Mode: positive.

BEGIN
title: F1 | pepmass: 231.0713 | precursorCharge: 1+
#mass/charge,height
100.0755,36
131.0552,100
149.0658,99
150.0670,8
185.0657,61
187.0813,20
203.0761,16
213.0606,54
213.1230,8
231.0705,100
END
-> Neutral losses: H2O to 213.0606, CO to 203.0761, CO2 to 187.0813, CH2O2 to 185.0657. tR 0.4 min.

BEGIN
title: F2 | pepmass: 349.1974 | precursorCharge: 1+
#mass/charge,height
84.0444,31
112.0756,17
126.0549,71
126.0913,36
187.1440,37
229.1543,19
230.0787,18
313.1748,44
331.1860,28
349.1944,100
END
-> Candidate ion formulas, none certain: C15H29N2O7+ (score 0.83, explains 100%). If right, neutral C15H28N2O7, [M+H]+. Neutral losses: H2O to 331.1860, C6H10O5 to 187.1440. Low-mass fragments fit 126.0913 C7H12NO+, 126.0549 C6H8NO2+, 112.0756 C6H10NO+, 84.0444 C4H6NO+. Possible markers: 84.0444 (glutamate or glutamine fragment). tR 0.4 min.

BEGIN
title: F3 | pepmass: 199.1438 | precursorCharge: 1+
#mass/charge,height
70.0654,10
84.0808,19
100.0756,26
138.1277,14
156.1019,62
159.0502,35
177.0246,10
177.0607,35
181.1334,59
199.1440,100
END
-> Peaks explained: 181.1334 C10H17N2O+, 156.1019 C8H14NO2+, 100.0756 C5H10NO+, 84.0808 C5H10N+. C10H19N2O2+; most likely C10H18N2O2 as [M+H]+. No structure assigned. Estimated probability 0.83. tR 0.4 min.

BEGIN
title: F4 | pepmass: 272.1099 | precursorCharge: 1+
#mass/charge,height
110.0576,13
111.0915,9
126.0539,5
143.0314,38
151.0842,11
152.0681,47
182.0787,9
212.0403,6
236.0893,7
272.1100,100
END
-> Main product ions: 182.0787 C7H13NNaO3+, 152.0681 C6H11NNaO2+, 143.0314 C4H8NaO4+, 110.0576 C4H9NNaO+. Best ion formula, uncertain: C10H19NNaO6+. Estimated probability 0.57. tR 0.3 min.

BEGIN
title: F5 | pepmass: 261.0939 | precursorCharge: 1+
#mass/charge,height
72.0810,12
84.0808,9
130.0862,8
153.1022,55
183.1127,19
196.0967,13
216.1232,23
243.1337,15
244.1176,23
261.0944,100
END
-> Low-mass fragments fit 153.1022 C8H13N2O+, 130.0862 C6H12NO2+, 84.0808 C5H10N+. Possible markers: 84.0808 (lysine or pipecolate immonium). tR 0.3 min.

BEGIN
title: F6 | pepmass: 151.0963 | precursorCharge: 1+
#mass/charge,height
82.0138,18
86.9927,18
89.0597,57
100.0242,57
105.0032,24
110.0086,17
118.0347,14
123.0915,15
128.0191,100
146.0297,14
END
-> The ion is C6H15O4+. Some main peaks are unassigned, so the spectrum may be mixed. tR 0.4 min.

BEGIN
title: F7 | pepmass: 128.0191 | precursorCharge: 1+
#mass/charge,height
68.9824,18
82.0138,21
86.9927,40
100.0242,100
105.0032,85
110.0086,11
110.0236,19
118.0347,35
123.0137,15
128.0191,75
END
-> Probably not a sample metabolite as such: magnesium adduct ion, MgC3H6NO3+. Estimated probability 0.73. tR 0.4 min.

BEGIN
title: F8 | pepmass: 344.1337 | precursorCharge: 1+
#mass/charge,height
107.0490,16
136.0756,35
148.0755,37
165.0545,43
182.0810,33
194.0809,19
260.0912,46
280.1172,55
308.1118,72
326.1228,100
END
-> Fragment formulas: 326.1228 C15H20NO7+, 308.1118 C15H18NO6+, 280.1172 C14H18NO5+. Likely N-Fructosyl tyrosine, O=C(O)C(Cc1ccc(O)cc1)NCC1(O)OC(CO)C(O)C1O or a close isomer (C15H21NO8, [M+H]+). Estimated probability 0.81. tR 0.4 min.
Possible structures for C15H21NO8 [M+H]+ (probability): 0.18 N-(1-deoxy-fructopyranos-1-yl)-tyrosine betaine, O=C(O)C(Cc1ccc(O)cc1)NCC1(O)OCC(O)C(O)C1O; 0.17 N-Fructosyl tyrosine, O=C(O)C(Cc1ccc(O)cc1)NCC1(O)OC(CO)C(O)C1O; 0.03 O=C(O)C(Cc1ccc(O)cc1)NCC(=O)C(O)C(O)C(O)CO; 0.62 other

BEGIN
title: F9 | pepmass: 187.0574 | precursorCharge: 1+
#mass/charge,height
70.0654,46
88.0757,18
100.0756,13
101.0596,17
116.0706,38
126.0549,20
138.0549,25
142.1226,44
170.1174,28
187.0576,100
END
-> Low-mass fragments fit 101.0596 C5H9O2+. tR 0.3 min.

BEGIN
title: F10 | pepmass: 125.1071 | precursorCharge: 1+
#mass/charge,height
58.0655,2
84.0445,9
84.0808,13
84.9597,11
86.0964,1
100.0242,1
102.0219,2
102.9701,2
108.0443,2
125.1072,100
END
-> The ion is C7H13N2+. tR 0.4 min.

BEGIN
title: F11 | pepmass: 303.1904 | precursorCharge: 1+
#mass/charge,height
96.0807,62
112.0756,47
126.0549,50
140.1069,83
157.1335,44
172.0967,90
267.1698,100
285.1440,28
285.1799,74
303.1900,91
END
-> Best ion formula, uncertain: C14H27N2O5+. A better scan would help confirm this. Estimated probability 0.59. tR 0.4 min.

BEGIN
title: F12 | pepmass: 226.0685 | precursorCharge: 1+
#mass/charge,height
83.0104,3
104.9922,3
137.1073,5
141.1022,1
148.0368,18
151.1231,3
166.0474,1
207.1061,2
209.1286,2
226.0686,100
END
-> Fragment formulas: 166.0474 C6H9NNaO3+, 148.0368 C6H7NNaO2+, 83.0104 C2H4NaO2+. Best ion formula, uncertain: C8H13NNaO5+. Estimated probability 0.57. tR 0.3 min.

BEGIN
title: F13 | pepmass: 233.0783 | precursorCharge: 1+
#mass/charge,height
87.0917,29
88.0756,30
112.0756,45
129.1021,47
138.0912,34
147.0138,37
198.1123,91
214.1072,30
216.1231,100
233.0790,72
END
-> Low-mass fragments fit 129.1021 C6H13N2O+, 112.0756 C6H10NO+, 88.0756 C4H10NO+, 87.0917 C4H11N2+. tR 0.3 min.

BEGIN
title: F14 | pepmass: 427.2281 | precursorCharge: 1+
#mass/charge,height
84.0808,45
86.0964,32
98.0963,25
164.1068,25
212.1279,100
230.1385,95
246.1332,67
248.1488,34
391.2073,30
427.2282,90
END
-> C17H35N2O10+; most likely C17H34N2O10 as [M+H]+. No structure assigned. Estimated probability 0.89. tR 0.3 min.

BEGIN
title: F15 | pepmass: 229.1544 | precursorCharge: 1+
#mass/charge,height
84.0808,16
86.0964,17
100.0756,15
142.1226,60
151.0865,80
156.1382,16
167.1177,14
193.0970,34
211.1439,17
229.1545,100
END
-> Peaks explained: 211.1439 C11H19N2O2+, 151.0865 C8H11N2O+, 142.1226 C8H16NO+. Best ion formula, uncertain: C11H21N2O3+. Estimated probability 0.88. tR 0.4 min.

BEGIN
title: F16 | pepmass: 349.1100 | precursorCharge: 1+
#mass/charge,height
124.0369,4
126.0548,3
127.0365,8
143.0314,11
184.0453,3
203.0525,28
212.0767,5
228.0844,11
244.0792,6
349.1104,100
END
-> C12H22NaO10+; most likely C12H22O10 as [M+Na]+. No structure assigned. Estimated probability 0.84. tR 0.3 min.
Possible structures for C12H22O10 [M+Na]+ (probability): 0.33 Neohesperidose, CC1OC(OC2C(O)OC(CO)C(O)C2O)C(O)C(O)C1O; 0.05 alpha-fucosyl-(1->2)-galactose, CC1OC(OC(C=O)C(O)C(O)C(O)CO)C(O)C(O)C1O; 0.62 other

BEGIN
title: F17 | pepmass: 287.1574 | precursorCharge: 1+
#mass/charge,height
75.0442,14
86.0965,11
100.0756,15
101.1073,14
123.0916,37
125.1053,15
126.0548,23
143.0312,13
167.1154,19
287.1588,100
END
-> Best ion formula, uncertain: C11H24N2NaO5+. This ion alone may not settle the call. Estimated probability 0.53. tR 0.3 min.

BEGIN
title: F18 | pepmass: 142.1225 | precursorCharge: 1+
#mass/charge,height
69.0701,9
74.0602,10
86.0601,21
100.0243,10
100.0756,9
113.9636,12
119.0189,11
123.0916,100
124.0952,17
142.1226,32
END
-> C8H16NO+; most likely C8H15NO as [M+H]+. No structure assigned. Some main peaks are unassigned, so the spectrum may be mixed. tR 0.4 min.

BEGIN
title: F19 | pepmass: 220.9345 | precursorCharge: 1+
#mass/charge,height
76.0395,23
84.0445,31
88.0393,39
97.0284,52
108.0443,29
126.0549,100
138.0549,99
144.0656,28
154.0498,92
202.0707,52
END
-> No confident match or formula. tR 0.2 min.

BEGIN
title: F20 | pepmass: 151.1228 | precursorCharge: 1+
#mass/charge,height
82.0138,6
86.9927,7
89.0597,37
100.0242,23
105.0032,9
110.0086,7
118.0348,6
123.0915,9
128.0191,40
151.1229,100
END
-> Best ion formula, uncertain: C9H15N2+. This ion alone may not settle the call. tR 0.4 min.

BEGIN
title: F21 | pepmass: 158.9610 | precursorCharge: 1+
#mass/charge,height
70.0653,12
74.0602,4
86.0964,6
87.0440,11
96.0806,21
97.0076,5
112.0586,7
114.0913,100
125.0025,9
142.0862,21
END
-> Unassigned. tR 0.3 min.

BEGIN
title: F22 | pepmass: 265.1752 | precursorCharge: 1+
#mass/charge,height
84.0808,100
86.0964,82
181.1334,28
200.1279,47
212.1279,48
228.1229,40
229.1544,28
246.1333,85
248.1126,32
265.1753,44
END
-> Main product ions: 212.1279 C11H18NO3+, 200.1279 C10H18NO3+, 86.0964 C5H12N+, 84.0808 C5H10N+. C11H25N2O5+; most likely C11H24N2O5 as [M+H]+. No structure assigned. Estimated probability 0.89. tR 0.3 min.
Possible structures for C11H24N2O5 [M+H]+ (probability): 0.13 NCCCCCNCC(=O)C(O)C(O)C(O)CO (in silico); 0.03 NCCCCCNC(C=O)C(O)C(O)C(O)CO (in silico); 0.84 other

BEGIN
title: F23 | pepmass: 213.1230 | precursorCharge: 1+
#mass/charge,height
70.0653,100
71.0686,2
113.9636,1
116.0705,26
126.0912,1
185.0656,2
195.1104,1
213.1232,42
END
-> Main product ions: 116.0705 C5H10NO2+, 70.0653 C4H8N+. Likely Pro-Pro, O=C(O)C1CCCN1C(=O)C1CCCN1 or a close isomer (C10H16N2O3, [M+H]+). Estimated probability 0.74. tR 0.4 min.
Possible structures for C10H16N2O3 [M+H]+ (probability): 0.74 Pro-Pro, O=C(O)C1CCCN1C(=O)C1CCCN1; 0.26 other

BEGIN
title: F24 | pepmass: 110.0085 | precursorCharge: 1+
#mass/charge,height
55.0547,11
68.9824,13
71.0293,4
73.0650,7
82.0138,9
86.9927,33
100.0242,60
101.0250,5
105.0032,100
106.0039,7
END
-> Probably not a sample metabolite as such: magnesium adduct ion, MgC3H4NO2+. Estimated probability 0.96. tR 0.3 min.

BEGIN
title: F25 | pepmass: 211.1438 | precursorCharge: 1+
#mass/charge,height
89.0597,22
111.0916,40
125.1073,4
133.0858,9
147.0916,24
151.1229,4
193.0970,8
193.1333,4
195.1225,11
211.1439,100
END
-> Peaks explained: 147.0916 C9H11N2+, 111.0916 C6H11N2+. C11H19N2O2+; most likely C11H18N2O2 as [M+H]+. No structure assigned. Estimated probability 0.84. tR 0.4 min.

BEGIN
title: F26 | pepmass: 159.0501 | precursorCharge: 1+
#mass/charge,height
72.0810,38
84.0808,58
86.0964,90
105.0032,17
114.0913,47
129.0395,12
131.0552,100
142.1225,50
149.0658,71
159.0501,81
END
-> Neutral losses: CO to 131.0552, CH2O to 129.0395. tR 0.4 min.

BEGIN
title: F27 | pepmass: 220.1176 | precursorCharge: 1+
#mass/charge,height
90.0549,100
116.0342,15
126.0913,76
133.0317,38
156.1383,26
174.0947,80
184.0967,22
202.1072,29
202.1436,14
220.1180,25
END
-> Fragments: 202.1072 C9H16NO4+, 184.0967 C9H14NO3+, 126.0913 C7H12NO+, 116.0342 C4H6NO3+, 90.0549 C3H8NO2+. Likely pantothenic acid, CC(C)(CO)C(O)C(=O)NCCC(=O)O or a close isomer (C9H17NO5, [M+H]+). Estimated probability 0.73. tR 0.4 min.
Possible structures for C9H17NO5 [M+H]+ (probability): 0.46 pantothenic acid, CC(C)(CO)C(O)C(=O)NCCC(=O)O; 0.54 other

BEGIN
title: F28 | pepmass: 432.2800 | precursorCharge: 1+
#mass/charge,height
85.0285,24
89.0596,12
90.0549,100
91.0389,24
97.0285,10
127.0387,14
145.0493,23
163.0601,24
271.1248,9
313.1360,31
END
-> Best ion formula, uncertain: C18H42NO10+. A better scan would help confirm this. Estimated probability 0.80. tR 0.2 min.

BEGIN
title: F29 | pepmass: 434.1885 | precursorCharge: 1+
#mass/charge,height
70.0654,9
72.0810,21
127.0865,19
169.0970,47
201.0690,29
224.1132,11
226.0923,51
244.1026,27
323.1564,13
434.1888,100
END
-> C17H32N5O4S2+; most likely C17H31N5O4S2 as [M+H]+. No structure assigned. A better scan would help confirm this. Estimated probability 0.81. tR 0.4 min.

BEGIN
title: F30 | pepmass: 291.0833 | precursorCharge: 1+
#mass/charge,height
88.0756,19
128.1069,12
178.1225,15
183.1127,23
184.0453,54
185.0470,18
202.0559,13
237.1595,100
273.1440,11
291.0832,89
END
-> Low-mass fragments fit 128.1069 C7H14NO+, 88.0756 C4H10NO+. tR 0.3 min.

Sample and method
Species: Homo sapiens
Instrument: Q Exactive
Study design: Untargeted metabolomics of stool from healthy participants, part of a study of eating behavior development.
Method: C18 RP-UHPLC, Q Exactive, positive mode
Clinical group: healthy
Extract: ethanol-water (9:1)
Material: stool
Title: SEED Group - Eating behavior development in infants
Tags: Metabolomics
Repository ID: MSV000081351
